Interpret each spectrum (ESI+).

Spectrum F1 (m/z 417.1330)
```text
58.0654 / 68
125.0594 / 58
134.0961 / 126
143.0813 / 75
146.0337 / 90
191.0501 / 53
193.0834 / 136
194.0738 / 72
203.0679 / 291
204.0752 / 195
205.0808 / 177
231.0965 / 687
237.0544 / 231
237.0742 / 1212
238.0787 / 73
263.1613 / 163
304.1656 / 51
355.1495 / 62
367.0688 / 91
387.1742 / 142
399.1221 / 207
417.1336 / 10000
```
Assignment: Ion formula probably C20H26NaO6S+. This ion alone may not settle the call. RT = 3.9 min

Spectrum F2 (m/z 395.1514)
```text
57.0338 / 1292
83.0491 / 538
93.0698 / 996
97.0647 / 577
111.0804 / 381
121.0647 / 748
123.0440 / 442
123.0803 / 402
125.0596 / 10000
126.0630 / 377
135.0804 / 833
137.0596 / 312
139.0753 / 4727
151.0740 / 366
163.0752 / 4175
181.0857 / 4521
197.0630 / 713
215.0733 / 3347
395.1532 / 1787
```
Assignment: Ion formula probably C20H27O6S+. This ion alone may not settle the call. Confidence 0.57. RT = 3.9 min.
Fragment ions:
  m/z 395.1532 precursor
  m/z 215.0733 C10H15O3S+ (loss of C10H12O3)
  m/z 197.0630 C10H13O2S+ (loss of C10H14O4)
  m/z 181.0857 C10H13O3+
  m/z 163.0752 C10H11O2+
  m/z 139.0753 C8H11O2+
  m/z 135.0804 C9H11O+
  m/z 125.0596 C7H9O2+
  m/z 123.0803 C8H11O+
  m/z 123.0440 C7H7O2+
  m/z 121.0647 C8H9O+
  m/z 97.0647 C6H9O+
  m/z 93.0698 C7H9+
  m/z 83.0491 C5H7O+
  m/z 57.0338 C3H5O+

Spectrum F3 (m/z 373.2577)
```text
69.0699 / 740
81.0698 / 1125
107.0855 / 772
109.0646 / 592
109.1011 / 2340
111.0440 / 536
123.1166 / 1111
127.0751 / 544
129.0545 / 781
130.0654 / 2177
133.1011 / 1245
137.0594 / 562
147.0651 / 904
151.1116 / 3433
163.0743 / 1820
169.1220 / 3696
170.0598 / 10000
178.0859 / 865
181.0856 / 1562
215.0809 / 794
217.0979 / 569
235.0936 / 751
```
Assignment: Ion formula probably C20H37O6+. Confidence 0.76. RT = 3.9 min.
Fragment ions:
  m/z 181.0856 C10H13O3+ (loss of C10H24O3)
  m/z 169.1220 C10H17O2+
  m/z 163.0743 C10H11O2+
  m/z 151.1116 C10H15O+
  m/z 147.0651 C6H11O4+
  m/z 137.0594 C8H9O2+
  m/z 133.1011 C10H13+
  m/z 129.0545 C6H9O3+
  m/z 127.0751 C7H11O2+
  m/z 123.1166 C9H15+
  m/z 111.0440 C6H7O2+
  m/z 109.1011 C8H13+
  m/z 109.0646 C7H9O+
  m/z 107.0855 C8H11+
  m/z 81.0698 C6H9+
  m/z 69.0699 C5H9+

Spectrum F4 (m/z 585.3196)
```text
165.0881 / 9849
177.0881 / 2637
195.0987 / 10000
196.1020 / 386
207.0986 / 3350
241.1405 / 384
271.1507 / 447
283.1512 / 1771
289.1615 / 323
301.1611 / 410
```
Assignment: Unknown. RT = 3.9 min

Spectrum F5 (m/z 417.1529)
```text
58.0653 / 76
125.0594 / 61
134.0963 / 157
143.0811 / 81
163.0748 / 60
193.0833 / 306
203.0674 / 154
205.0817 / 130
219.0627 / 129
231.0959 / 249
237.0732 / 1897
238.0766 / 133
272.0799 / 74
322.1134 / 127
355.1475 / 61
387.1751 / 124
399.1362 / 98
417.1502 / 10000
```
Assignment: Ion formula probably C20H26NaO8+. A better scan would help confirm this. Confidence 0.51. RT = 3.9 min.
Fragment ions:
  m/z 417.1502 precursor
  m/z 237.0732 C10H14NaO5+ (loss of C10H12O3)
  m/z 219.0627 C10H12NaO4+ (loss of C10H14O4)
  m/z 203.0674 C10H12NaO3+
  m/z 193.0833 C9H14NaO3+

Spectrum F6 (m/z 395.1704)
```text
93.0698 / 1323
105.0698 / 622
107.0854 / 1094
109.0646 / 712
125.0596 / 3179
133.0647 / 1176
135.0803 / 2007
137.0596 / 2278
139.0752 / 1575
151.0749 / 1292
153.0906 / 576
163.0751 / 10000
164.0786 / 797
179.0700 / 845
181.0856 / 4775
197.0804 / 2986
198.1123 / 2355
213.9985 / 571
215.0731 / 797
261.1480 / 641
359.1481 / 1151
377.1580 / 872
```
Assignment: Ranked ion formulas (unconfirmed): C21H23N4O4+ (92% of fragment height). If right, neutral C21H22N4O4, [M+H]+. Assuming C21H23N4O4+: fragment formulas: 198.1123 C10H16NO3+, 197.0804 C10H13O4+, 181.0856 C10H13O3+, 179.0700 C10H11O3+, 163.0751 C10H11O2+, 153.0906 C9H13O2+, 151.0749 C9H11O2+, 139.0752 C8H11O2+, 137.0596 C8H9O2+, 135.0803 C9H11O+, 133.0647 C9H9O+, 125.0596 C7H9O2+, 109.0646 C7H9O+, 107.0854 C8H11+, 105.0698 C8H9+, 93.0698 C7H9+. RT = 3.9 min

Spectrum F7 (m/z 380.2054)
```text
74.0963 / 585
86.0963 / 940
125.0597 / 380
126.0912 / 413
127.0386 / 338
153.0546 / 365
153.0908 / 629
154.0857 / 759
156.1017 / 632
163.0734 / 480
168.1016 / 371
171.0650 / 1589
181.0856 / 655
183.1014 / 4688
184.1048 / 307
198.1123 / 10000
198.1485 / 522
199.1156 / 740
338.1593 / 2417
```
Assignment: Ion formula probably C20H30NO6+. A better scan would help confirm this. Confidence 0.87. RT = 3.9 min.
Fragment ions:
  m/z 338.1593 C17H24NO6+ (loss of C3H6)
  m/z 198.1485 C11H20NO2+ (loss of C9H10O4)
  m/z 198.1123 C10H16NO3+ (loss of C10H14O3)
  m/z 183.1014 C10H15O3+ (loss of C10H15NO3)
  m/z 181.0856 C10H13O3+ (loss of C10H17NO3)
  m/z 171.0650 C8H11O4+
  m/z 156.1017 C8H14NO2+
  m/z 154.0857 C8H12NO2+
  m/z 153.0908 C9H13O2+

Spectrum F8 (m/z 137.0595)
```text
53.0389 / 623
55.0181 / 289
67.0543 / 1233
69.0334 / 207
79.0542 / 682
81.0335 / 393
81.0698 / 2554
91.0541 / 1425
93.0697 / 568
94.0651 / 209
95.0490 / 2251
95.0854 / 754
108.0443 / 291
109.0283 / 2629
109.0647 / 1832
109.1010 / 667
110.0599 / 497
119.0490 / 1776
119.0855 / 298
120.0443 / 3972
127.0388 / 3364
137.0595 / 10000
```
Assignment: Composition C8H9O2+; not identified further. Confidence 1.00. RT = 3.9 min.
Fragment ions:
  m/z 137.0595 precursor
  m/z 119.0490 C8H7O+ (loss of H2O)
  m/z 109.0647 C7H9O+ (loss of CO)
  m/z 109.0283 C6H5O2+ (loss of C2H4)
  m/z 95.0490 C6H7O+ (loss of C2H2O)
  m/z 93.0697 C7H9+ (loss of CO2)
  m/z 91.0541 C7H7+ (loss of CH2O2)
  m/z 81.0698 C6H9+ (loss of C2O2)
  m/z 81.0335 C5H5O+ (loss of C3H4O)
  m/z 79.0542 C6H7+ (loss of C2H2O2)
  m/z 69.0334 C4H5O+ (loss of C4H4O)
  m/z 67.0543 C5H7+ (loss of C3H2O2)
  m/z 55.0181 C3H3O+ (loss of C5H6O)
  m/z 53.0389 C4H5+ (loss of C4H4O2)

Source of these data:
Organism: Alternaria
Acquired on: Q Exactive
Material: fungal culture extract
Time: 3 weeks
Extract: ethyl acetate
Method: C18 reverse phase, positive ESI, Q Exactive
Study: Chemical and Genetic Fungal Diversity
Tags: LCMS, ALTERNARIA
